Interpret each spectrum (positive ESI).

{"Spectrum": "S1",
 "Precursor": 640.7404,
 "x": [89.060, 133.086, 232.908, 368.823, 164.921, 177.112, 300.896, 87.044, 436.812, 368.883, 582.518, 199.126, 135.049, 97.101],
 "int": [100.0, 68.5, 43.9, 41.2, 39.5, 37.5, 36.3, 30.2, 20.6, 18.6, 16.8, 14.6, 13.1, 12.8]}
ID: By mass alone: 97.101 C7H13+, 89.060 C4H9O2+, 87.044 C4H7O2+. Possible markers: 89.060 (polyethylene glycol unit). Formula: undetermined. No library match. The spectrum may be mixed. Retention 0.1 min. Energy setting: 35.

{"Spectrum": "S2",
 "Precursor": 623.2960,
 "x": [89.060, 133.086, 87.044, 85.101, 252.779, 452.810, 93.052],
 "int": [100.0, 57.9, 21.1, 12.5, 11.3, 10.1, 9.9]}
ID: By mass alone: 89.060 C4H9O2+, 87.044 C4H7O2+, 85.101 C6H13+. Possible markers: 89.060 (polyethylene glycol unit). Formula: undetermined. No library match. Retention 0.2 min. Energy setting: 35.

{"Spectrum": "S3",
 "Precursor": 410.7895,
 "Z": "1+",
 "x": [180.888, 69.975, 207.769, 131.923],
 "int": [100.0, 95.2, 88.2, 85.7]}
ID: Likely inorganic or metal-containing ion. Estimated probability 0.65. Retention 0.5 min. Energy setting: 35.

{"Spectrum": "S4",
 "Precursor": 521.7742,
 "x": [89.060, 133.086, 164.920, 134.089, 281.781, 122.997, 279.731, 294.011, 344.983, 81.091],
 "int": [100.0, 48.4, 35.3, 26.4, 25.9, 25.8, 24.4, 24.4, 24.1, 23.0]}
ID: By mass alone: 89.060 C4H9O2+. Possible markers: 89.060 (polyethylene glycol unit). Formula: undetermined. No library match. Retention 0.5 min. Energy setting: 35.

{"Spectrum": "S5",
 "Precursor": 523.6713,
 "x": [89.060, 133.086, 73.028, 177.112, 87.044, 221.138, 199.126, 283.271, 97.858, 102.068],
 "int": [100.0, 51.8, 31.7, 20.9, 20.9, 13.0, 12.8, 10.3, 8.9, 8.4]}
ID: By mass alone: 89.060 C4H9O2+, 87.044 C4H7O2+, 73.028 C3H5O2+. Possible markers: 89.060 (polyethylene glycol unit). Formula: undetermined. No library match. The spectrum may be mixed. Retention 0.9 min. Energy setting: 35.

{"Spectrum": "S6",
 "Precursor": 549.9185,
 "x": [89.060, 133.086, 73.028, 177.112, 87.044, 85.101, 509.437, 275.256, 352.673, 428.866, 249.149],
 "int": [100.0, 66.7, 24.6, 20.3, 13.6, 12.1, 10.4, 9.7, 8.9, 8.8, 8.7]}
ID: By mass alone: 89.060 C4H9O2+, 87.044 C4H7O2+, 85.101 C6H13+, 73.028 C3H5O2+. Possible markers: 89.060 (polyethylene glycol unit). Formula: undetermined. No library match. The spectrum may be mixed. Retention 1.0 min. Energy setting: 35.

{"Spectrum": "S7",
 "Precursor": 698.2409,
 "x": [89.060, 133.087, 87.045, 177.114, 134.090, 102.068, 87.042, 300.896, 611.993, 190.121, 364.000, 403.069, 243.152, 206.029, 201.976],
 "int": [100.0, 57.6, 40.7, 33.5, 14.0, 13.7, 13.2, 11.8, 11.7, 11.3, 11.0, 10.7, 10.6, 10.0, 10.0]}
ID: By mass alone: 89.060 C4H9O2+, 87.045 C4H7O2+. Possible markers: 89.060 (polyethylene glycol unit). Formula: undetermined. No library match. Retention 1.3 min. Energy setting: 35.

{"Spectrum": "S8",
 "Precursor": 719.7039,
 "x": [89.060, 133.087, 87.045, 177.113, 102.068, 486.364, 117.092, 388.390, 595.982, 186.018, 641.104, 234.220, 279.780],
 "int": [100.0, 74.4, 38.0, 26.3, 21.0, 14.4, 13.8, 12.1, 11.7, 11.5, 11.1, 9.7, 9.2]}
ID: By mass alone: 117.092 C6H13O2+, 89.060 C4H9O2+, 87.045 C4H7O2+. Possible markers: 89.060 (polyethylene glycol unit). Formula: undetermined. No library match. Retention 1.4 min. Energy setting: 35.

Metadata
Mass spectrometer: Obitrap ID-X Tribrid
Study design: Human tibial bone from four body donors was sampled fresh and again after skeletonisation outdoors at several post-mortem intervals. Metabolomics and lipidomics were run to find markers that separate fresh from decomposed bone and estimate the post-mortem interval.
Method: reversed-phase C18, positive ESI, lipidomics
Run type: pooled QC
Sample: material: Bone
Dataset: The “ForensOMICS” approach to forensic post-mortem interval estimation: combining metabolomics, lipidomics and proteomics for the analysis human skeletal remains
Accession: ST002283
